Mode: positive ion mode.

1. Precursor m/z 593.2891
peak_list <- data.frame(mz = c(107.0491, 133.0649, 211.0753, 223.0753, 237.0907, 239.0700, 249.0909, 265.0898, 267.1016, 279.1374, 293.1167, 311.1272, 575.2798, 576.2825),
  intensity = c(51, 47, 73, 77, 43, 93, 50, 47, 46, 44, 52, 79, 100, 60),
  label = c("C7H7O+", "C9H9O+", "C14H11O2+", "C15H11O2+", "C16H13O2+", "C15H11O3+", "C17H13O2+", NA, "C17H15O3+", "C19H19O2+", "C19H17O3+", "C19H19O4+", "C38H39O5+ (H2O lost)", NA))
-> Ion formula probably C38H41O6+. Eluted at 4.9 min.

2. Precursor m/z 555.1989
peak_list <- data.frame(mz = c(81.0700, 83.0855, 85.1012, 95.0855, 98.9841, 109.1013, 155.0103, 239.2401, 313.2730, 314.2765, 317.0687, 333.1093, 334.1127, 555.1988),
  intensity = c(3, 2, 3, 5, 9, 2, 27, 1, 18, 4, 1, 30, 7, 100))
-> Small ions: 109.1013 C8H13+, 95.0855 C7H11+, 85.1012 C6H13+, 83.0855 C6H11+, 81.0700 C6H9+. Eluted at 5.0 min.

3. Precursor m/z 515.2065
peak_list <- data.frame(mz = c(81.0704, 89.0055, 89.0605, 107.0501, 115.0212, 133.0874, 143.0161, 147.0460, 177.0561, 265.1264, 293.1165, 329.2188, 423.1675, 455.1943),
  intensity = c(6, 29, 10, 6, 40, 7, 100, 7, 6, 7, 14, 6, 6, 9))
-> Small ions: 89.0605 C4H9O2+, 81.0704 C6H9+. Eluted at 5.0 min.

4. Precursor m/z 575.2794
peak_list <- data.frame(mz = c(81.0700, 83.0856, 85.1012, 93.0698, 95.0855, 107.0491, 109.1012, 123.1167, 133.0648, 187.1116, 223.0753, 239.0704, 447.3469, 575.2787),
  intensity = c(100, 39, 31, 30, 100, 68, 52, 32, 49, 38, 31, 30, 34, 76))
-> Candidate ion formulas, none certain: C38H39O5+ (95% of fragment height). If C38H39O5+: main product ions: 239.0704 C15H11O3+, 223.0753 C15H11O2+, 187.1116 C13H15O+, 133.0648 C9H9O+, 123.1167 C9H15+, 109.1012 C8H13+, 107.0491 C7H7O+, 95.0855 C7H11+, 93.0698 C7H9+, 85.1012 C6H13+, 83.0856 C6H11+, 81.0700 C6H9+. Eluted at 5.1 min.

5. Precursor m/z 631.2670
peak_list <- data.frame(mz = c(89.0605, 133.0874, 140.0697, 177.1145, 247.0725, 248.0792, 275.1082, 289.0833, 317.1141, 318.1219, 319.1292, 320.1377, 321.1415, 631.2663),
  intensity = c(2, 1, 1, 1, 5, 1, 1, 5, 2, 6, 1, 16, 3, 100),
  label = c(NA, NA, NA, NA, "C15H12NaO2+", NA, NA, "C17H14NaO3+", "C19H18NaO3+", "C19H19NaO3+•", "C19H20NaO3+", "C19H21NaO3+•", NA, "C38H40NaO7+ (precursor)"))
-> Ion formula probably C38H40NaO7+. This ion alone may not settle the call. Eluted at 5.1 min.

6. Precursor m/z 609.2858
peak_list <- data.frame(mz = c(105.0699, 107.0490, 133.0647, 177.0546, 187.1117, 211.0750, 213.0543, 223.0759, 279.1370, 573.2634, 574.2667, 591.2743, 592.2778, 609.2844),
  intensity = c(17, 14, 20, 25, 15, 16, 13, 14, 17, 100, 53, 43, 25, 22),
  label = c("C8H9+", "C7H7O+", "C9H9O+", "C10H9O3+", "C13H15O+", "C14H11O2+", "C13H9O3+", "C15H11O2+", "C19H19O2+", "C38H37O5+ (2 H2O lost)", NA, "C38H39O6+ (H2O lost)", NA, "C38H41O7+ (precursor)"))
-> Ion C38H41O7+, likely [M+H]+ of C38H40O7; structure open. A better scan would help confirm this. Eluted at 5.1 min.

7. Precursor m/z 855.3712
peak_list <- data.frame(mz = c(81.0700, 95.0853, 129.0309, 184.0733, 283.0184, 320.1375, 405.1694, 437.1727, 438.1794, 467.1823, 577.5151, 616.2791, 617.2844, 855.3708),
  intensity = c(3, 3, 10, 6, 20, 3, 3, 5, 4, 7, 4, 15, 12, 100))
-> Small ions: 95.0853 C7H11+, 81.0700 C6H9+. Eluted at 5.2 min.

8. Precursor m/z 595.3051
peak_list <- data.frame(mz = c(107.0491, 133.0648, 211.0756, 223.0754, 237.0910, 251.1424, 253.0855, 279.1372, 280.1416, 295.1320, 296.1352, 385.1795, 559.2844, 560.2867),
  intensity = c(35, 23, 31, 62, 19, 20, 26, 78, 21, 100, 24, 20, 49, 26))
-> Losses from the precursor: 2 H2O to 559.2844. Small ions: 107.0491 C7H7O+. Candidate ion formulas, none certain: C30H47N2O8S+ (95% of fragment height). Eluted at 5.2 min.

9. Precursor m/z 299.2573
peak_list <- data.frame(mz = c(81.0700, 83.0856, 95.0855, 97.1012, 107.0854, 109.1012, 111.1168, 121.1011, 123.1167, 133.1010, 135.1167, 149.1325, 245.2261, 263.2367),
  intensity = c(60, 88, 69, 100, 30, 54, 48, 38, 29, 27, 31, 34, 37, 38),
  label = c("C6H9+", "C6H11+", "C7H11+", "C7H13+", "C8H11+", "C8H13+", "C8H15+", "C9H13+", "C9H15+", "C10H13+", "C10H15+", "C11H17+", "C18H29+ (3 H2O lost)", "C18H31O+ (2 H2O lost)"))
-> Ion C18H35O3+, likely [M+H]+ of C18H34O3; structure open. Eluted at 5.2 min.
Possible structures for C18H34O3 [M+H]+ (probability): FA 18:1+1O, CCCCCCCCC1OC1CCCCCCCC(=O)O 0.26; 10-Oxooctadecanoic acid, CCCCCCCCC(=O)CCCCCCCCC(=O)O 0.05; 12-Oxooctadecanoic acid, CCCCCCC(=O)CCCCCCCCCCC(=O)O 0.04; something else 0.65

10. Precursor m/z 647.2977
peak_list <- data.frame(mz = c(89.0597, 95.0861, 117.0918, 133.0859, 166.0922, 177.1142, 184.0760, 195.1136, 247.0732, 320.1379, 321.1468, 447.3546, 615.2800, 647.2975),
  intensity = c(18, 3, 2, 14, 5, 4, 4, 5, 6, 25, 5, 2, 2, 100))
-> Small ions: 133.0859 C6H13O3+, 117.0918 C6H13O2+, 95.0861 C7H11+, 89.0597 C4H9O2+. Eluted at 5.3 min.

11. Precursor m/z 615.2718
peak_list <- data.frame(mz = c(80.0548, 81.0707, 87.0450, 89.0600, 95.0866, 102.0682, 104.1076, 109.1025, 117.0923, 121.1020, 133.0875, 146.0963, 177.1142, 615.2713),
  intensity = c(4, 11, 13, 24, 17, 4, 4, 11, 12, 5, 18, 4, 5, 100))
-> Small ions: 146.0963 C10H12N+, 121.1020 C9H13+, 104.1076 C5H14NO+, 89.0600 C4H9O2+. Eluted at 5.3 min.

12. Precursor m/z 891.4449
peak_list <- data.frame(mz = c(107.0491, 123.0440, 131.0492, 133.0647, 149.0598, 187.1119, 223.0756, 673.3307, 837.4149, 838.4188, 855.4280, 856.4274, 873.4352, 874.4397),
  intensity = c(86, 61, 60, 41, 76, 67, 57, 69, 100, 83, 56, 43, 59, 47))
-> Losses from the precursor: H2O to 873.4352, 3 H2O to 837.4149. Small ions: 123.0440 C7H7O2+, 107.0491 C7H7O+. Eluted at 5.4 min.

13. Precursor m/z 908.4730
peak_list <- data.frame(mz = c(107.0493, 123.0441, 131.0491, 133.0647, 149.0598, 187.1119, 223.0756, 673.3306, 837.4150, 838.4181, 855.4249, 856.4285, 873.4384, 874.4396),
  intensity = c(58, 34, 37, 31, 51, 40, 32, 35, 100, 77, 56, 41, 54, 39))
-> Losses from the precursor: H2O + NH3 to 873.4384. Small ions: 123.0441 C7H7O2+, 107.0493 C7H7O+. Eluted at 5.4 min.

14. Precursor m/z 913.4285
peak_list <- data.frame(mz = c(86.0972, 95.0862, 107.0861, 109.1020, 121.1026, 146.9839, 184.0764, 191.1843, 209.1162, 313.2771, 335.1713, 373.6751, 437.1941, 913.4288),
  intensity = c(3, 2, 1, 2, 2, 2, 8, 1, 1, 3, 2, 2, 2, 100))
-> Small ions: 107.0861 C8H11+, 95.0862 C7H11+, 86.0972 C5H12N+. Eluted at 5.4 min.

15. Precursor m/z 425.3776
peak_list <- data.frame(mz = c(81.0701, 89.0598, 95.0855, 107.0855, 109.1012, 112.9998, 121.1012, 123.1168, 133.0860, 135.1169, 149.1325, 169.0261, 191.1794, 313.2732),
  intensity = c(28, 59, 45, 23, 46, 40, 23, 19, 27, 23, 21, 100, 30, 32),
  label = c("C6H9+", NA, "C7H11+", "C8H11+", "C8H13+", NA, "C9H13+", "C9H15+", NA, "C10H15+", "C11H17+", NA, "C14H23+", NA))
-> The ion is C30H49O+. Class: Prenol lipids. Eluted at 5.5 min.

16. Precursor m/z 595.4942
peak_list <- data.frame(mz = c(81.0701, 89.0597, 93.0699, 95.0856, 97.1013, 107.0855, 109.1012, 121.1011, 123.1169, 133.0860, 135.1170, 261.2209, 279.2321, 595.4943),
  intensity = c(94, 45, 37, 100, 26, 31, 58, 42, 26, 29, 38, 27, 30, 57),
  label = c("C6H9+", NA, "C7H9+", "C7H11+", "C7H13+", "C8H11+", "C8H13+", "C9H13+", "C9H15+", NA, "C10H15+", "C18H29O+", "C18H31O2+", "C36H67O6+ (precursor)"))
-> Probably FA 36:3;O4, C36H66O6, as [M+H]+. Eluted at 5.5 min.

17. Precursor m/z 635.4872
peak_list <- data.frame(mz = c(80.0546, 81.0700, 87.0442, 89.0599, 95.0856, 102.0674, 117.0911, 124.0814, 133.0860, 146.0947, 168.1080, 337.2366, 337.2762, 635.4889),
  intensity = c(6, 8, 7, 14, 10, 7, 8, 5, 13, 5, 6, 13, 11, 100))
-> Small ions: 133.0860 C6H13O3+, 117.0911 C6H13O2+, 95.0856 C7H11+, 89.0599 C4H9O2+, 87.0442 C4H7O2+, 81.0700 C6H9+. Eluted at 5.5 min.

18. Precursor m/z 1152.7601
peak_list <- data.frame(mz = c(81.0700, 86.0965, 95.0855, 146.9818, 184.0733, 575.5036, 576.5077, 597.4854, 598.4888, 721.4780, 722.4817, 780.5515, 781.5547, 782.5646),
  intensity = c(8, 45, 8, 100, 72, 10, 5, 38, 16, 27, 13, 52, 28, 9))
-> Small ions: 95.0855 C7H11+, 86.0965 C5H12N+, 81.0700 C6H9+. Eluted at 5.6 min.

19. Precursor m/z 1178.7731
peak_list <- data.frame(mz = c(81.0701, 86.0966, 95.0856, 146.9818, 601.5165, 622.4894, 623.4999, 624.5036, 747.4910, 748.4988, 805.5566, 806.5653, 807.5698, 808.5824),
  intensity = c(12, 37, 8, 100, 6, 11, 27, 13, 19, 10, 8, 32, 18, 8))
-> Small ions: 95.0856 C7H11+, 86.0966 C5H12N+, 81.0701 C6H9+. Eluted at 5.6 min.

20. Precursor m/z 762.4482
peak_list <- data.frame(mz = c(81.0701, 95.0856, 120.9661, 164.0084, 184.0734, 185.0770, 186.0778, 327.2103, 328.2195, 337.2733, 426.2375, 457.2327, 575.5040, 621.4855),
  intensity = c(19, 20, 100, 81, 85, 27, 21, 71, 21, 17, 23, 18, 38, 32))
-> Small ions: 95.0856 C7H11+, 81.0701 C6H9+. Eluted at 5.6 min.

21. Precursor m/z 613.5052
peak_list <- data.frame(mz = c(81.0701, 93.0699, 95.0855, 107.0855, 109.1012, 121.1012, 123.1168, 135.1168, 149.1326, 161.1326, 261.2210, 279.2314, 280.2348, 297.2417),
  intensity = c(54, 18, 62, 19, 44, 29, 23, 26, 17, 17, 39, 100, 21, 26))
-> Candidate ion formulas, none certain: C36H69O7+ (96% of fragment height). The first would be C36H68O7 as [M+H]+. If C36H69O7+: fragments: 297.2417 C18H33O3+, 279.2314 C18H31O2+, 261.2210 C18H29O+, 161.1326 C12H17+, 149.1326 C11H17+, 135.1168 C10H15+, 123.1168 C9H15+, 121.1012 C9H13+, 109.1012 C8H13+, 107.0855 C8H11+, 95.0855 C7H11+, 93.0699 C7H9+, 81.0701 C6H9+. Eluted at 5.7 min.

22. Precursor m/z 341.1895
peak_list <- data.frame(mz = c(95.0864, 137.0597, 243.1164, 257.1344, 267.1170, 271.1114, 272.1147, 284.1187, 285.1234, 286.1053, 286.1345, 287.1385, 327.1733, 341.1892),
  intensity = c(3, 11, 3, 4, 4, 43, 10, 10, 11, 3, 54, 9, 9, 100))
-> Candidate ion formulas, none certain: C17H29N2O3S+ (57% of fragment height). The first would be C17H28N2O3S as [M+H]+. If C17H29N2O3S+: main product ions: 327.1733 C16H27N2O3S+, 271.1114 C12H19N2O3S+, 267.1170 C13H19N2O2S+, 243.1164 C11H19N2O2S+, 137.0597 C8H9O2+, 95.0864 C7H11+. Eluted at 5.7 min.

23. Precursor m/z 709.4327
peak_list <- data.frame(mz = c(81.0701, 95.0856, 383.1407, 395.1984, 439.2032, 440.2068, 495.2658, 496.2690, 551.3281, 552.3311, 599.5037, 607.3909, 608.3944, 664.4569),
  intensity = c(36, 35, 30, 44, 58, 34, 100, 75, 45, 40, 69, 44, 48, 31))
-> Small ions: 95.0856 C7H11+, 81.0701 C6H9+. Eluted at 5.8 min.

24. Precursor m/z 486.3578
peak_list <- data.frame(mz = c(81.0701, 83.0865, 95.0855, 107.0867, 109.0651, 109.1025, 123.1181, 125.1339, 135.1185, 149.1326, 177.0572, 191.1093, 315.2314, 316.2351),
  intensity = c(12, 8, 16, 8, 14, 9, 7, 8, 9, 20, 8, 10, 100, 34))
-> Small ions: 149.1326 C11H17+, 109.0651 C7H9O+, 95.0855 C7H11+, 81.0701 C6H9+. Eluted at 5.8 min.

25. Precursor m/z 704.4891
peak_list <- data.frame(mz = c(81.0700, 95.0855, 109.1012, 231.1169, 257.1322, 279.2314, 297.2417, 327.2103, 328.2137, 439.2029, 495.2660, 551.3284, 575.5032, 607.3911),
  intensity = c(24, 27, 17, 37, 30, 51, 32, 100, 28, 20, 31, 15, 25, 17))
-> Small ions: 109.1012 C8H13+, 95.0855 C7H11+, 81.0700 C6H9+. Eluted at 5.8 min.

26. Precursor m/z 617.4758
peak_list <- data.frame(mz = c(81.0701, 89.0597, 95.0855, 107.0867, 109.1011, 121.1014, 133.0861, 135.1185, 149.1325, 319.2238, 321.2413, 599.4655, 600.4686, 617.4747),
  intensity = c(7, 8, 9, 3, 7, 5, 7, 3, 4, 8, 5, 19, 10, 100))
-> Losses from the precursor: H2O to 599.4655. Small ions: 149.1325 C11H17+, 133.0861 C6H13O3+, 121.1014 C9H13+, 109.1011 C8H13+, 95.0855 C7H11+, 89.0597 C4H9O2+, 81.0701 C6H9+. Eluted at 5.8 min.

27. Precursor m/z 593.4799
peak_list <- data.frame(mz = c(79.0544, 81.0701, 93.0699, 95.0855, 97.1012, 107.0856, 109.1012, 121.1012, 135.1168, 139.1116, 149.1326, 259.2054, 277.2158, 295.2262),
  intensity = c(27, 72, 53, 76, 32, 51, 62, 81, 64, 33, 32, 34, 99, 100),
  label = c("C6H7+", "C6H9+", "C7H9+", "C7H11+", "C7H13+", "C8H11+", "C8H13+", "C9H13+", "C10H15+", "C9H15O+", "C11H17+", "C18H27O+", "C18H29O2+", "C18H31O3+"))
-> Ion formula probably C36H65O6+. This ion alone may not settle the call. Eluted at 5.8 min.

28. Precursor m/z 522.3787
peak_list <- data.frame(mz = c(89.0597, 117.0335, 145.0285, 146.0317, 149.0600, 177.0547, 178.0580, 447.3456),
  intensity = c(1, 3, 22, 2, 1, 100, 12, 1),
  label = c(NA, NA, "C9H5O2+", NA, NA, "C10H9O3+", NA, NA))
-> Ion formula probably C30H52NO6+. Class: Cinnamic acids and derivatives. Eluted at 5.8 min.

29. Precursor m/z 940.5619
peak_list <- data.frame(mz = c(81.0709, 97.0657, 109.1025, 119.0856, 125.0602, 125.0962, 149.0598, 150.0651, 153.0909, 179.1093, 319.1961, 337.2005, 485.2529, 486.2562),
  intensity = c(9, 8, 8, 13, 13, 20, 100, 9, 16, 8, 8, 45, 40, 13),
  label = c(NA, "C6H9O+", NA, "C9H11+", "C7H9O2+", "C8H13O+", "C9H9O2+", NA, "C9H13O2+", NA, NA, "C19H29O5+", "C28H37O7+", NA))
-> Ion formula probably C49H82NO16+. Eluted at 5.9 min.

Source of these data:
Organism: Zea mays with Bacillus subtilis
Acquired on: Q-Exactive
Preparation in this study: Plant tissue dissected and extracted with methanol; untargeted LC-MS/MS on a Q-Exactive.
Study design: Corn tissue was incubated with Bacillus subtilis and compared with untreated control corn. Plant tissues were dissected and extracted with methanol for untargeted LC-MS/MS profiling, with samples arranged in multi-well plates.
Treatment: Bacillus subtilis inoculation
Material: corn plant tissue
Extract: methanol
Data set: Corn-Bacillus Interaction V
Tags: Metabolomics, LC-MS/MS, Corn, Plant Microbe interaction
